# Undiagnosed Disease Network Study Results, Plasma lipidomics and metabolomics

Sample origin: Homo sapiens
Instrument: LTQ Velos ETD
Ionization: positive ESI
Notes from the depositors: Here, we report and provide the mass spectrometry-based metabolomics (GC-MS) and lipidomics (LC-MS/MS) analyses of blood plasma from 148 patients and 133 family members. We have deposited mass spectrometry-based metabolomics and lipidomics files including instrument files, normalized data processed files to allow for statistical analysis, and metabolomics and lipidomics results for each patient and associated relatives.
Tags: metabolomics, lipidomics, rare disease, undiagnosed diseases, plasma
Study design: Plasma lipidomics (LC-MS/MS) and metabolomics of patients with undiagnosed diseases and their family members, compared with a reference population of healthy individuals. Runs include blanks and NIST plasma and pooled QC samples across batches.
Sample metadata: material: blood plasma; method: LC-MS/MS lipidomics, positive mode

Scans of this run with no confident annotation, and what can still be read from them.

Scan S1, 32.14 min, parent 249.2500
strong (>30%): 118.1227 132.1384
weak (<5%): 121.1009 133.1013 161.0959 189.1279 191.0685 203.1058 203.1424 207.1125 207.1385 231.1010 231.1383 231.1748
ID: No formula scored well. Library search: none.

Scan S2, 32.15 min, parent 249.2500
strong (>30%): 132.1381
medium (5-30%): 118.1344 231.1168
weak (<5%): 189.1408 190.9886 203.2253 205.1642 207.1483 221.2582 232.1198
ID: No formula scored well. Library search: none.

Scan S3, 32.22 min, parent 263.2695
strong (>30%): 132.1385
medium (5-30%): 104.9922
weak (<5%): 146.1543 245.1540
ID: Best ion formula, uncertain: C14H35N2O2+.

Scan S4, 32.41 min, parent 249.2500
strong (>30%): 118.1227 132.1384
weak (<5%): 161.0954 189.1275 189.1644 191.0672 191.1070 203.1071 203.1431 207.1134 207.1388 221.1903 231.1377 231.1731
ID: No formula scored well. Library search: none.

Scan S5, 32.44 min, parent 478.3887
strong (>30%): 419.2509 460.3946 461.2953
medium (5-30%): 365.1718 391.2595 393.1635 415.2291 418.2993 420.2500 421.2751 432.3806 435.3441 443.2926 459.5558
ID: Best ion formula, uncertain: C29H52NO4+. This scan alone may not settle the call.

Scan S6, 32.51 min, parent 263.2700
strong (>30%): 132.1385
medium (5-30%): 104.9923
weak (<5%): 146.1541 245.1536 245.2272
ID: Best ion formula, uncertain: C14H35N2O2+.

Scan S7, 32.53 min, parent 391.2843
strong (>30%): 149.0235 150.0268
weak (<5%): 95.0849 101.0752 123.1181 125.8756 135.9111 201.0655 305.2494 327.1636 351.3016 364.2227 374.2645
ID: Peaks explained: 149.0235 C8H5O3+, 95.0849 C7H11+. [M+H]+ of C24H38O4; a weak lead is Diisooctyl phthalate, CC(C)CCCCCOC(=O)c1ccccc1C(=O)OCCCCCC(C)C or something close to it. Class: Benzene and substituted derivatives.
Structure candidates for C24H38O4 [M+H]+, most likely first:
- 6% Diisooctyl phthalate, CC(C)CCCCCOC(=O)c1ccccc1C(=O)OCCCCCC(C)C
- 5% Dioctyl Phthalate, CCCCCCCCOC(=O)c1ccccc1C(=O)OCCCCCCCC
- 4% Di-n-2-propylpentylphthalate, CCCC(CCC)COC(=O)c1ccccc1C(=O)OCC(CCC)CCC
- 85% not listed

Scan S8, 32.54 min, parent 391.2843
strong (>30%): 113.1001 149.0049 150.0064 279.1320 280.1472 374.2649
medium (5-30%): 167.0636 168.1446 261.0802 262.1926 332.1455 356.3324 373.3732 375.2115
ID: Composition C24H39O4+; not identified further. This scan alone may not settle the call. Much of the strong signal is not assigned to this ion.
